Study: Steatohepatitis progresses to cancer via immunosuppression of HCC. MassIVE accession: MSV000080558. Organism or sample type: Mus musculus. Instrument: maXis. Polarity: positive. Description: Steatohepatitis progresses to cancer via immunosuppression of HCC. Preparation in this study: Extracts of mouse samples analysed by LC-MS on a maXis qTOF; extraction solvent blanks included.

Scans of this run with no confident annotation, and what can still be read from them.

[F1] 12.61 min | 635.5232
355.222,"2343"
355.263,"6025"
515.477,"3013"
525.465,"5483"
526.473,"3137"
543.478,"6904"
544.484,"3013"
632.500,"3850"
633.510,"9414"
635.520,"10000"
The ion is C39H71O6+. A better scan would help confirm this.

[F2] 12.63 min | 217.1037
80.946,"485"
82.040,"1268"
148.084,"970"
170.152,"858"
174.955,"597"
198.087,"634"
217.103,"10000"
Reads as inorganic or metal-containing ion. A better scan would help confirm this.

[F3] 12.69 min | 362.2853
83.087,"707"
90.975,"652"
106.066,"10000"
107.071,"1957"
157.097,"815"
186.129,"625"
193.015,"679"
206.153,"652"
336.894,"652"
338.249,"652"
By mass alone: 106.066 C7H8N+. Tentative formulas, best first: C23H40NS+ (score 0.14, explains 41%); C19H40NO5+ (score 0.10, explains 37%).

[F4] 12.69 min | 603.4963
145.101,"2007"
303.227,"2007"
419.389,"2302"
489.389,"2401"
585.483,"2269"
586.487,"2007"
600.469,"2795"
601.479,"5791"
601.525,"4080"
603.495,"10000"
Ion formula probably C38H67O5+.

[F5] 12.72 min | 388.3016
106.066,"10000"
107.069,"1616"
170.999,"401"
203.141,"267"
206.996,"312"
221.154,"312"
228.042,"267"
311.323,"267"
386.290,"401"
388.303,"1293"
By mass alone: 106.066 C7H8N+. Tentative formulas, best first: C21H42NO5+ (score 0.28, explains 52%).

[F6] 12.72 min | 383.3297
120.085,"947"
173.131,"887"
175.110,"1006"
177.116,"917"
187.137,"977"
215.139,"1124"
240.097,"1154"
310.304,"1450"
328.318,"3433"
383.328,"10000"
Ion formula probably C27H43O+. A better scan would help confirm this.

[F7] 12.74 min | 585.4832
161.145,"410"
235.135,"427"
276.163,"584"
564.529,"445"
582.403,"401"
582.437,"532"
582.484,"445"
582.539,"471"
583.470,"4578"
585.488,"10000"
Ion formula probably C38H65O4+. A better scan would help confirm this.

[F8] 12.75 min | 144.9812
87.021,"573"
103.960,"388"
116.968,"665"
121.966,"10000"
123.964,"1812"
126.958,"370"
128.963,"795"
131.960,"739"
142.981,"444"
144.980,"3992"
Reads as inorganic or metal-containing ion.

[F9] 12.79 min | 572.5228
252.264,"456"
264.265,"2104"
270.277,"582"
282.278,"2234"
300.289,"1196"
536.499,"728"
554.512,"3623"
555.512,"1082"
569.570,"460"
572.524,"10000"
A weak lead: Cer 34:0;O4, C34H69NO5, [M+H]+. A better scan would help confirm this.
Peaks:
572.524: precursor
554.512: C34H68NO4+
536.499: C34H66NO3+
300.289: C18H38NO2+
282.278: C18H36NO+
270.277: C17H36NO+

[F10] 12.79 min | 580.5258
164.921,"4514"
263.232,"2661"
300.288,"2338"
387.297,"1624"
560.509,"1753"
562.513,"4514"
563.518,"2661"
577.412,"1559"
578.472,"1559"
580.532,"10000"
Ion formula probably C36H70NO4+.

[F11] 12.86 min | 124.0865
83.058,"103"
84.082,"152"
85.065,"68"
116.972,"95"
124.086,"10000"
The ion is C6H10N3+. A better scan would help confirm this.

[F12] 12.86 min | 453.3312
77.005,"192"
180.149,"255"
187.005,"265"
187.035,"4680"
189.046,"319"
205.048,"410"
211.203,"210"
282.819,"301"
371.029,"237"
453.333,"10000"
Ion formula probably C30H45O3+. A better scan would help confirm this.

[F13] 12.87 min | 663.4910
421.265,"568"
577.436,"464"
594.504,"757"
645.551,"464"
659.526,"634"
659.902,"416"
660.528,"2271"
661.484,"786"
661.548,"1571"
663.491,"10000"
Ion formula probably C36H72O8P+. A better scan would help confirm this.

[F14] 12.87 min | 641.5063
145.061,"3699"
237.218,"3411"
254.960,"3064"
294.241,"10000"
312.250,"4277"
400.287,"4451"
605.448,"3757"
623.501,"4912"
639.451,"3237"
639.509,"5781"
Ion formula probably C36H69N2O7+.

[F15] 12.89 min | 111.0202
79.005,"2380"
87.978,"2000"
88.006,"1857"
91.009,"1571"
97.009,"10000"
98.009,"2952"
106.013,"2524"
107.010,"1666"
Ion formula probably C2H8O3P+. A better scan would help confirm this. Some main peaks are unassigned, so the spectrum may be mixed.

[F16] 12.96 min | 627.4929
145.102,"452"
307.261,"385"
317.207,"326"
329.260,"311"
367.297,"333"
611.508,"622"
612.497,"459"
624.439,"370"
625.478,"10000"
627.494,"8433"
Ion formula probably C40H67O5+. A better scan would help confirm this.

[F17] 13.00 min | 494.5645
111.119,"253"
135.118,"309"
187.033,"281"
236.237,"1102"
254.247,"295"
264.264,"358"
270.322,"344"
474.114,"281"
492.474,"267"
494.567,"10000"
Ion formula probably C34H72N+.

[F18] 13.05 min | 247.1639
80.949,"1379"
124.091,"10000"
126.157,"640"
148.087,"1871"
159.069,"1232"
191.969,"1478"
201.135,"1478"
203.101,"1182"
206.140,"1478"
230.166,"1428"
Ion formula probably C12H19N6+. A better scan would help confirm this. Some main peaks are unassigned, so the spectrum may be mixed.

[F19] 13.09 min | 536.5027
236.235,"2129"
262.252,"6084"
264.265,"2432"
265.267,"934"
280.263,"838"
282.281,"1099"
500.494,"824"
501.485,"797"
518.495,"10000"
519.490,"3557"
The ion is C34H66NO3+. A better scan would help confirm this.

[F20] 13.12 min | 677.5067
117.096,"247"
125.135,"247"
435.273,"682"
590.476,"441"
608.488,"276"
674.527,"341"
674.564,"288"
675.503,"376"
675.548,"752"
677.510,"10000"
The ion is C37H70N2NaO7+. A better scan would help confirm this.

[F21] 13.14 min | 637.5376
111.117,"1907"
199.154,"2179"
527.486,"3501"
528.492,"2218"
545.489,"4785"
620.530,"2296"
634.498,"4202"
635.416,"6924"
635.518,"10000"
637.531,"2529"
Ion formula probably C39H73O6+.

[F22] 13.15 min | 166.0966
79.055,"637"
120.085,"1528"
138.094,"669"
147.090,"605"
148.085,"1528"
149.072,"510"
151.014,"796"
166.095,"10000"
Ion formula probably C8H12N3O+.

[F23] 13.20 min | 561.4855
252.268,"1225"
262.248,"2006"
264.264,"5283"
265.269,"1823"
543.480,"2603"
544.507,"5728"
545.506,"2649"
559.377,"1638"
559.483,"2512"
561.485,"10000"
The ion is C34H66NaO4+. This ion alone may not settle the call. Some main peaks are unassigned, so the spectrum may be mixed.

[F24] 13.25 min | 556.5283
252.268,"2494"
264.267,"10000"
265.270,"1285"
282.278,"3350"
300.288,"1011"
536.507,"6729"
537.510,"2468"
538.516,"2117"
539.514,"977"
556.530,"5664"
Likely the lipid Cer 34:0;O3 (C34H69NO4, [M+H]+).
Peaks:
556.530: precursor
538.516: C34H68NO3+
300.288: C18H38NO2+
282.278: C18H36NO+
264.267: C18H34N+
252.268: C17H34N+

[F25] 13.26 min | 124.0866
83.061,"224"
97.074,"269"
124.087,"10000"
Ion formula probably C6H10N3+. A better scan would help confirm this.
Peaks:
124.087: precursor
97.074: C5H9N2+

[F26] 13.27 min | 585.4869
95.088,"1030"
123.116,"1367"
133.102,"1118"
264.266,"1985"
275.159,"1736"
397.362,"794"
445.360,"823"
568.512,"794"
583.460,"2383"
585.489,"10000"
Ion formula probably C38H65O4+. A better scan would help confirm this.

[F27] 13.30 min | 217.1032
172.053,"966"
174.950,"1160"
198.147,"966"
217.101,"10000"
Reads as inorganic or metal-containing ion. A better scan would help confirm this.

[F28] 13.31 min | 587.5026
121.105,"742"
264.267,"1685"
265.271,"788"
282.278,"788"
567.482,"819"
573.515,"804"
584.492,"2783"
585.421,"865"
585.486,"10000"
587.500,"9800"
Ion formula probably C38H67O4+. A better scan would help confirm this.

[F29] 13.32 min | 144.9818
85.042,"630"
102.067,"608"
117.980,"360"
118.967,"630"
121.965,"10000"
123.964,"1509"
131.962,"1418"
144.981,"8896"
Reads as inorganic or metal-containing ion.

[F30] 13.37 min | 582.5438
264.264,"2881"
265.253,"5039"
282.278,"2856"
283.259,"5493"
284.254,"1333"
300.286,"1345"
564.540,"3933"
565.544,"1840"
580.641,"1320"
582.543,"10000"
The ion is C36H72NO4+.

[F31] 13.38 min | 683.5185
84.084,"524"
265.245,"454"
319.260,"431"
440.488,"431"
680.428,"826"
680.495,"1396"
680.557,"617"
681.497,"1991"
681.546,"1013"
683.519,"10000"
No confident match or formula.

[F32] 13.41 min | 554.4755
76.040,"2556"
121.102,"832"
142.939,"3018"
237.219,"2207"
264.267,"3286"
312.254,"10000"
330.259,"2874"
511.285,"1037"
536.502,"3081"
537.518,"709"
Ion formula probably C33H64NO5+.
Structure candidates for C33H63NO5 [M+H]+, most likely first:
0.21 Topostin B-553, CCCCCCCCCCCCCC(CC(=O)NCC(=O)O)OC(=O)CCCCCCCCCCCC(C)C
0.79 not listed
Peaks:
312.254: C18H34NO3+
264.267: C18H34N+
237.219: C16H29O+
76.040: C2H6NO2+

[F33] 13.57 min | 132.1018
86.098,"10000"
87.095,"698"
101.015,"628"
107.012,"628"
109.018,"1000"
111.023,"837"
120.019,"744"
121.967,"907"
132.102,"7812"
The ion is C6H14NO2+. A better scan would help confirm this.

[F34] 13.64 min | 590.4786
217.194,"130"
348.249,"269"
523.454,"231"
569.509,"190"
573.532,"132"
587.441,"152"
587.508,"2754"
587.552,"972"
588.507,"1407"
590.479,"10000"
Ion formula probably C36H64NO5+. A better scan would help confirm this.
